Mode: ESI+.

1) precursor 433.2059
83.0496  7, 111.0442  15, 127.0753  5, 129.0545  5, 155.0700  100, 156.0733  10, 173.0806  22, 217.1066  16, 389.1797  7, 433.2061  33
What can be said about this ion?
[M+H]+ of C20H32O10; best candidate, uncertain: 1,4,7,14,17,20-hexaoxacyclohexacosane-8,13,21,26-tetrone, O=C1CCCCC(=O)OCCOCCOC(=O)CCCCC(=O)OCCOCCO1. Class: Carboxylic acids and derivatives. Confidence 0.67. RT 357 s.
Assigned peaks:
83.0496 C5H7O+
111.0442 C6H7O2+
127.0753 C7H11O2+
129.0545 C6H9O3+
173.0806 C8H13O4+
217.1066 C10H17O5+
389.1797 C18H29O9+ (loss of C2H4O)
433.2061 C20H33O10+ (precursor)
Chance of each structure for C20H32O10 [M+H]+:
1,4,7,14,17,20-hexaoxacyclohexacosane-8,13,21,26-tetrone, O=C1CCCCC(=O)OCCOCCOC(=O)CCCCC(=O)OCCOCCO1 0.67
none of these 0.33

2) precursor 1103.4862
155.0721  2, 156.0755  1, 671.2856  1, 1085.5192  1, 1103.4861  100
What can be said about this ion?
Ion formula probably C52H79O25+. A better scan would help confirm this. Confidence 0.74. RT 353 s.
Assigned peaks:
671.2856 C32H47O15+
1103.4861 C52H79O25+ (precursor)
Chance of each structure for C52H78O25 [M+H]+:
COCC1OC(OC2C(COCc3ccccc3)OC(C)C(OC)C2OC)C(OC)C(OC)C1OC1OC(CO)C(OC2OC(CO)C(OC3OC4COC(c5ccccc5)OC4C(O)C3O)C(O)C2O)C(OC)C1OC 0.11
none of these 0.89

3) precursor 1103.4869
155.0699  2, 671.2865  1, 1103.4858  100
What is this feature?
Ion formula probably C52H79O25+. A better scan would help confirm this. Confidence 0.74. RT 359 s.
Assigned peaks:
671.2865 C32H47O15+
1103.4858 C52H79O25+ (precursor)
Chance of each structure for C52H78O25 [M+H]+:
COCC1OC(OC2C(COCc3ccccc3)OC(C)C(OC)C2OC)C(OC)C(OC)C1OC1OC(CO)C(OC2OC(CO)C(OC3OC4COC(c5ccccc5)OC4C(O)C3O)C(O)C2O)C(OC)C1OC 0.11
none of these 0.89

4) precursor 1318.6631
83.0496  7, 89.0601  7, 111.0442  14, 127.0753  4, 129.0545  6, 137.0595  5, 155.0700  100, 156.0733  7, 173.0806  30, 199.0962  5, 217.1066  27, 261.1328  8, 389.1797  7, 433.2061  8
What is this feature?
Ion formula probably C60H104NO30+. This ion alone may not settle the call. Confidence 0.73. RT 352 s.
Assigned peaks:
83.0496 C5H7O+
89.0601 C4H9O2+
111.0442 C6H7O2+
127.0753 C7H11O2+
129.0545 C6H9O3+
137.0595 C8H9O2+
173.0806 C8H13O4+
199.0962 C10H15O4+
217.1066 C10H17O5+
261.1328 C12H21O6+

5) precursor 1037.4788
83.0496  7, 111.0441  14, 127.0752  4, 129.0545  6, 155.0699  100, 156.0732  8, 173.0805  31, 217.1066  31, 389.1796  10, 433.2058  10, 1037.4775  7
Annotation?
Likely formula C48H76O24 ([M+H]+, ion C48H77O24+). Confidence 0.77. RT 360 s.
Assigned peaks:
83.0496 C5H7O+
111.0441 C6H7O2+
127.0752 C7H11O2+
129.0545 C6H9O3+
173.0805 C8H13O4+
217.1066 C10H17O5+
1037.4775 C48H77O24+ (precursor)

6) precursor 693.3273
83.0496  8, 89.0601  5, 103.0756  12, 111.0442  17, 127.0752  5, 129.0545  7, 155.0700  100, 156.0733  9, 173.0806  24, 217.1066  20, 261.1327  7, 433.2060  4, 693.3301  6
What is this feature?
Likely formula C32H52O16 ([M+H]+, ion C32H53O16+). Confidence 0.76. RT 357 s.
Assigned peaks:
83.0496 C5H7O+
89.0601 C4H9O2+
103.0756 C5H11O2+
111.0442 C6H7O2+
127.0752 C7H11O2+
129.0545 C6H9O3+
173.0806 C8H13O4+
217.1066 C10H17O5+
261.1327 C12H21O6+
433.2060 C20H33O10+
693.3301 C32H53O16+ (precursor)

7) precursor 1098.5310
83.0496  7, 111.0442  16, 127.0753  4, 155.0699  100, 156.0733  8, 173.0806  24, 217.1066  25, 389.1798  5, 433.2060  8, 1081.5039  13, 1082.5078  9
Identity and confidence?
Likely formula C50H80O25 ([M+NH4]+, ion C50H84NO25+). Confidence 0.75. RT 353 s.
Assigned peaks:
83.0496 C5H7O+
111.0442 C6H7O2+
127.0753 C7H11O2+
173.0806 C8H13O4+
217.1066 C10H17O5+
1081.5039 C50H81O25+ (loss of NH3)
1082.5078 C49H80NO25+ (loss of CH4)

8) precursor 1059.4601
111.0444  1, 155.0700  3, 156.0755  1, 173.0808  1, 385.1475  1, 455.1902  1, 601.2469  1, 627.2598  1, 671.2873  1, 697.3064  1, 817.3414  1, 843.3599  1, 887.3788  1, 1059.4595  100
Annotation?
Likely formula C48H76O24 ([M+Na]+, ion C48H76NaO24+). This ion alone may not settle the call. Confidence 0.72. RT 355 s.
Assigned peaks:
111.0444 C6H7O2+
1059.4595 C48H76NaO24+ (precursor)

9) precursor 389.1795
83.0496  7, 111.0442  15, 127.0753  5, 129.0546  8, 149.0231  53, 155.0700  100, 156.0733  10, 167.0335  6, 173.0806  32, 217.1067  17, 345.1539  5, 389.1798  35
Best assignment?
[M+H]+ of C18H28O9; best candidate, uncertain: 1,4,7,14,17-pentaoxacyclotricosane-8,13,18,23-tetrone, O=C1CCCCC(=O)OCCOC(=O)CCCCC(=O)OCCOCCO1. Confidence 0.65. RT 353 s.
Assigned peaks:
83.0496 C5H7O+
111.0442 C6H7O2+
127.0753 C7H11O2+
129.0546 C6H9O3+
149.0231 C8H5O3+
167.0335 C8H7O4+
173.0806 C8H13O4+
217.1067 C10H17O5+
345.1539 C16H25O8+ (loss of C2H4O)
389.1798 C18H29O9+ (precursor)
Chance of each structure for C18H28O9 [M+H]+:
1,4,7,14,17-pentaoxacyclotricosane-8,13,18,23-tetrone, O=C1CCCCC(=O)OCCOC(=O)CCCCC(=O)OCCOCCO1 0.65
none of these 0.35

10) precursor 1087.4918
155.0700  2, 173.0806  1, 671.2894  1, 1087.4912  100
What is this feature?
Ion formula probably C50H80NaO24+. This ion alone may not settle the call. Confidence 0.83. RT 370 s.

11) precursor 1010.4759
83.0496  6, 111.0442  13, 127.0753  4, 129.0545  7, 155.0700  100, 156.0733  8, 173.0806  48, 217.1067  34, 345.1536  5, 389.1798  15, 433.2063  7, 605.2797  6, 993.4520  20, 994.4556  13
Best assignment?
Ion formula probably C46H76NO23+. Confidence 0.58. RT 355 s.
Assigned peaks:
83.0496 C5H7O+
111.0442 C6H7O2+
127.0753 C7H11O2+
129.0545 C6H9O3+
173.0806 C8H13O4+
217.1067 C10H17O5+
345.1536 C16H25O8+
605.2797 C28H45O14+
993.4520 C46H73O23+ (loss of NH3)
994.4556 C45H72NO23+ (loss of CH4)

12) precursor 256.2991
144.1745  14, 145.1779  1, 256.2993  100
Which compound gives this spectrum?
The ion is C17H38N+. Class: Organonitrogen compounds. Confidence 1.00. RT 356 s.
Assigned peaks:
144.1745 C9H22N+
256.2993 C17H38N+ (precursor)

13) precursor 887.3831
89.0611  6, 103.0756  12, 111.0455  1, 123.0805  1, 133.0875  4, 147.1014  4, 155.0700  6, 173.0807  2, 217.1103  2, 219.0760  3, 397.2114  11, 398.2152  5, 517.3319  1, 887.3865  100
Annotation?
Likely formula C40H64O20 ([M+Na]+, ion C40H64NaO20+). This ion alone may not settle the call. Confidence 0.82. RT 359 s.
Assigned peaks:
89.0611 C4H9O2+
103.0756 C5H11O2+
111.0455 C6H7O2+
123.0805 C8H11O+
147.1014 C7H15O3+
219.0760 C14H12NaO+
887.3865 C40H64NaO20+ (precursor)

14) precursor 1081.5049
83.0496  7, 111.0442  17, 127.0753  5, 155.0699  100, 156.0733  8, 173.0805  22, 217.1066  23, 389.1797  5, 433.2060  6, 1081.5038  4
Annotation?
Ion formula probably C50H81O25+. Confidence 0.56. RT 353 s.
Assigned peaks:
83.0496 C5H7O+
111.0442 C6H7O2+
127.0753 C7H11O2+
173.0805 C8H13O4+
217.1066 C10H17O5+
1081.5038 C50H81O25+ (precursor)

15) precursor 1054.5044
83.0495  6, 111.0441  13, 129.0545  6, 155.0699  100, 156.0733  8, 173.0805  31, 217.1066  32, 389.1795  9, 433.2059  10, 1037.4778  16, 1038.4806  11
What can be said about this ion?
Ion formula probably C48H80NO24+. Confidence 0.69. RT 360 s.
Assigned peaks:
83.0495 C5H7O+
111.0441 C6H7O2+
129.0545 C6H9O3+
173.0805 C8H13O4+
217.1066 C10H17O5+
1037.4778 C48H77O24+ (loss of NH3)
1038.4806 C47H76NO24+ (loss of CH4)

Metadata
Species: Homo sapiens
Instrument: Q Exactive
Preparation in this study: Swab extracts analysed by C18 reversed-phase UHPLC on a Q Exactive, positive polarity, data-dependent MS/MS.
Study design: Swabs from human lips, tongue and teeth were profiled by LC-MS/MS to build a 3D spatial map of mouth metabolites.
Material: mouth swab
Method: C18 RP-UHPLC, Q Exactive, positive mode
Dataset: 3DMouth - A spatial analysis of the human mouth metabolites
